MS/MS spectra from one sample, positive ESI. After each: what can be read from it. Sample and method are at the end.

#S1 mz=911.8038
67.055 40 C5H7+
69.071 46 C5H9+
71.086 45 C5H11+
81.071 109 C6H9+
91.930 116
95.086 67 C7H11+
97.102 39 C7H13+
123.118 40 C9H15+
341.118 37
911.805 999 precursor
Annotation: Ion formula C57H108NaO6+; adduct and structure open. Class: Glycerolipids. Eluted at 17.4 min.

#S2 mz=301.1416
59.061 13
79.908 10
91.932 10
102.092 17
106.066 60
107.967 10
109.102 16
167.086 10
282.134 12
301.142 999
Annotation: Tentative composition C16H22NaO4+. A better scan would help confirm this. Eluted at 17.4 min.

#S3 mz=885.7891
67.055 59 C5H7+
71.087 87 C5H11+
81.071 90 C6H9+
85.102 53 C6H13+
91.930 186
91.935 52
95.086 197 C7H11+
183.870 58
191.009 53
885.789 999 precursor
Annotation: Ion C55H106NaO6+, likely [M+Na]+ of C55H106O6; structure open. Class: Glycerolipids. A better scan would help confirm this. Eluted at 17.4 min.

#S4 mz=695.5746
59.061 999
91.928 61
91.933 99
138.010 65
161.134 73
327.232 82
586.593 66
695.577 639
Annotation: Tentative composition C47H76NaO2+. A better scan would help confirm this. Much of the strong signal is not assigned to this ion. Eluted at 17.4 min.

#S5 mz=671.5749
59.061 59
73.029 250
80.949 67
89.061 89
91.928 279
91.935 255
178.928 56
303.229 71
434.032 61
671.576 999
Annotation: Tentative composition C45H76NaO2+. A better scan would help confirm this. Eluted at 17.4 min.

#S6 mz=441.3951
57.071 245 C4H9+
59.061 999
71.086 310 C5H11+
85.102 122 C6H13+
88.113 204
101.060 307 C5H9O2+
111.045 245 C6H7O2+
129.055 344 C6H9O3+
147.065 286 C6H11O4+
241.181 46 C14H25O3+
Annotation: Ion C27H53O4+, likely [M+H]+ of C27H52O4; structure open. Class: Fatty Acyls. Eluted at 17.4 min.
Ranked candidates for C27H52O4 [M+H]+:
CCCCCCCCCCCCCOC(=O)CCCCC(=O)OCCCCCCCC (in silico): 14%
not listed: 86%

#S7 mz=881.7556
71.086 278 C5H11+
81.071 255 C6H9+
85.102 118 C6H13+
91.931 365
95.086 330 C7H11+
184.074 127
579.534 465
580.535 133
607.565 339
881.755 999 precursor
Annotation: Tentative composition C55H102NaO6+. Eluted at 17.5 min.

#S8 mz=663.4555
91.933 302
327.078 493 C18H16O4P+
383.143 496 C22H24O4P+
439.204 617 C26H32O4P+
440.210 233
495.268 999 C30H40O4P+
551.332 145 C34H48O4P+
607.393 471 C38H56O4P+
608.397 141
663.456 537 precursor
Annotation: [M+H]+ of C42H63O4P; probably Tris(2,4-di-tert-butylphenyl)phosphate, CC(C)(C)c1ccc(OP(=O)(Oc2ccc(C(C)(C)C)cc2C(C)(C)C)Oc2ccc(C(C)(C)C)cc2C(C)(C)C)c(C(C)(C)C)c1 or a near isomer. Class: Organic phosphoric acids and derivatives. Eluted at 17.5 min.
Ranked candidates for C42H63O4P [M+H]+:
Tris(2,4-di-tert-butylphenyl)phosphate, CC(C)(C)c1ccc(OP(=O)(Oc2ccc(C(C)(C)C)cc2C(C)(C)C)Oc2ccc(C(C)(C)C)cc2C(C)(C)C)c(C(C)(C)C)c1: 43%
not listed: 57%

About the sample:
Organism: Homo sapiens
Instrument: Q-Exactive
Preparation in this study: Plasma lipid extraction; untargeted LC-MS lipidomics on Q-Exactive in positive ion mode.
Method: positive mode LC-MS, Q-Exactive
Material: plasma
Clinical group: early-stage lung cancer
Dataset: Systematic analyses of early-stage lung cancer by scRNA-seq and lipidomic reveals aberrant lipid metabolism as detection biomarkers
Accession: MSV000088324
